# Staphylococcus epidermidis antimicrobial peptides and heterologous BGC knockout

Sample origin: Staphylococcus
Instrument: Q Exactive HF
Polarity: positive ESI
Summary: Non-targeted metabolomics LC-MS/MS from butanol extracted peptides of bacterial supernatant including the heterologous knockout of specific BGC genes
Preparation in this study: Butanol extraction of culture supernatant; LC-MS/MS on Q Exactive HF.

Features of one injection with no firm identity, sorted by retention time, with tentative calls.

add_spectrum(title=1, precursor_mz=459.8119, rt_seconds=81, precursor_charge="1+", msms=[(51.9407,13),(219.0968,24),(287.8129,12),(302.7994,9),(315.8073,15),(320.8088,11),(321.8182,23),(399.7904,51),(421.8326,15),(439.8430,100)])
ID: Reads as inorganic or metal-containing ion.

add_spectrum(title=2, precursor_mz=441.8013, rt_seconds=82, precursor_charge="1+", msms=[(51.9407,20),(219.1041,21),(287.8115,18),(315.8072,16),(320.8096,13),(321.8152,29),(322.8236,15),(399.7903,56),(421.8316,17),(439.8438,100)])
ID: Reads as inorganic or metal-containing ion.

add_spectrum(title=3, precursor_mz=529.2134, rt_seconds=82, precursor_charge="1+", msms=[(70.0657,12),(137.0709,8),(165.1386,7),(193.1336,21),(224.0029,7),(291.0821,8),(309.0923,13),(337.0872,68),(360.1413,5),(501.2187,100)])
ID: Small ions: 165.1386 C10H17N2+, 137.0709 C7H9N2O+, 70.0657 C4H8N+.

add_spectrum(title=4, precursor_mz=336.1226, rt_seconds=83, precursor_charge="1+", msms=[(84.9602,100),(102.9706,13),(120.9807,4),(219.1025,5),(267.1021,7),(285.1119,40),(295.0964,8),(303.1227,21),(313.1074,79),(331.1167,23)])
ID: Likely calcium adduct ion: CaC14H22N3O4+.

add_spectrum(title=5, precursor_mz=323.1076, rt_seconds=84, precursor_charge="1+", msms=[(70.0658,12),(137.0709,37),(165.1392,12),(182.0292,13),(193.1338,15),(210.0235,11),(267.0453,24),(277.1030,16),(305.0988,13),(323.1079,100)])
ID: Neutral losses: H2O to 305.0988, CH2O2 to 277.1030, C4H8 to 267.0453. Small ions: 165.1392 C10H17N2+, 137.0709 C7H9N2O+, 70.0658 C4H8N+.

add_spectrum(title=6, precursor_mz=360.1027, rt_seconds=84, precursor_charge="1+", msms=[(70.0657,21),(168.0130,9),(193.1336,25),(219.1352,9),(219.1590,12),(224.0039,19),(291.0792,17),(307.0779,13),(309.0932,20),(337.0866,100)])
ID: Small ions: 70.0657 C4H8N+.

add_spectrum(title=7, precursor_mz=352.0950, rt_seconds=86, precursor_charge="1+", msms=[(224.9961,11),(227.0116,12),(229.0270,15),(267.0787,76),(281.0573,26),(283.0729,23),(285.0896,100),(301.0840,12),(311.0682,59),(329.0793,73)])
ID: Likely iron adduct ion: FeC14H22N3O4+. This scan alone may not settle the call.

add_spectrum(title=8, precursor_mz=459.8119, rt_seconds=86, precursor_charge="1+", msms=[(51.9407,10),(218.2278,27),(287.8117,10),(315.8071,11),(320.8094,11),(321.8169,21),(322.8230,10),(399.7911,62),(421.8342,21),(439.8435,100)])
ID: Reads as inorganic or metal-containing ion.

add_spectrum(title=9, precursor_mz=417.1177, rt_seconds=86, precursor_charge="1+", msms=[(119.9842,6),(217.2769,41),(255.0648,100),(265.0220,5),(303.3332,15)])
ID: Likely formula C21H20O9 ([M+H]+, ion C21H21O9+).

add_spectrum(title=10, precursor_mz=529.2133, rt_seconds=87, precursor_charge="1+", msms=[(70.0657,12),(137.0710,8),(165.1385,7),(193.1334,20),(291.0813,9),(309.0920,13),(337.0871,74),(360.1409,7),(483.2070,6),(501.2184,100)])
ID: Small ions: 137.0710 C7H9N2O+, 70.0657 C4H8N+.

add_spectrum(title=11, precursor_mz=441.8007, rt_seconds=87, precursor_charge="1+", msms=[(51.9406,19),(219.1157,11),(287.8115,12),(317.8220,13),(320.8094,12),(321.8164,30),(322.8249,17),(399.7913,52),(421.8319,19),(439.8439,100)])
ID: Reads as inorganic or metal-containing ion.

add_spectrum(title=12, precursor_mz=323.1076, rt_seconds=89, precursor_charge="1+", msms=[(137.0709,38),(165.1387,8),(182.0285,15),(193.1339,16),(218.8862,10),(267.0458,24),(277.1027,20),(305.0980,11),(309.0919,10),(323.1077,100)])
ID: Neutral losses: H2O to 305.0980, CH2O2 to 277.1027, C4H8 to 267.0458. Small ions: 165.1387 C10H17N2+, 137.0709 C7H9N2O+.

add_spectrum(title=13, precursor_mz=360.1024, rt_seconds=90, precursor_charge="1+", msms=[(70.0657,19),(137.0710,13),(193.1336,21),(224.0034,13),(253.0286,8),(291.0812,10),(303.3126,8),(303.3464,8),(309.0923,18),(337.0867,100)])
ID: Small ions: 137.0710 C7H9N2O+, 70.0657 C4H8N+.

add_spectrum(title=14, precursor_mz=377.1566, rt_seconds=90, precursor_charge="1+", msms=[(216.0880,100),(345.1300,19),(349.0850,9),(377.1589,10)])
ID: Likely COC(=O)NC(CCc1c(C)nc2n(C)c3nc[nH]c3c(=O)n12)C(=O)OC (C16H20N6O5, [M+H]+).
Structure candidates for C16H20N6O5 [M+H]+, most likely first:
- COC(=O)NC(CCc1c(C)nc2n(C)c3nc[nH]c3c(=O)n12)C(=O)OC: 74%
- not listed: 26%

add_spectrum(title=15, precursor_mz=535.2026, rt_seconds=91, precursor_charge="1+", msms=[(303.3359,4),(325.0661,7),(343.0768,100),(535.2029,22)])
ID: Candidate ion formulas, none certain: C34H32O4P+ (80% of fragment height).
